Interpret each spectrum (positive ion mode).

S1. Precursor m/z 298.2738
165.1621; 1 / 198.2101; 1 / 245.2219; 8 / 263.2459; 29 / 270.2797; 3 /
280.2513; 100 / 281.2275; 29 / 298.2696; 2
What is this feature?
Ion formula C18H36NO2+; adduct and structure open. This scan alone may not settle the call. Much of the strong signal is not assigned to this ion. It comes off at 1033 s.

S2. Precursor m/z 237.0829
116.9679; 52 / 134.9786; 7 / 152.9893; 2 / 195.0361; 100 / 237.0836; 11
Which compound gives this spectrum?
Likely calcium adduct ion: CaC8H21O3S+. (p = 0.93). It comes off at 1033 s.

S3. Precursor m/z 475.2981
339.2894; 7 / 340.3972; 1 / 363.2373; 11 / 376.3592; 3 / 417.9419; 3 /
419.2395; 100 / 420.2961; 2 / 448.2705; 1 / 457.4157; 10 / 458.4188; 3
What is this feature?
Ion formula probably C28H44O4P+. This scan alone may not settle the call. Much of the strong signal is not assigned to this ion. It comes off at 1029 s.

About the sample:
Organism: Homo sapiens
MS platform: LTQ Orbitrap Velos
Run details: treatment: MERS-CoV delta35 mutant infection; material: Calu-3 2B4 cells; time: 7 hours; method: lipidomics, positive mode
Study: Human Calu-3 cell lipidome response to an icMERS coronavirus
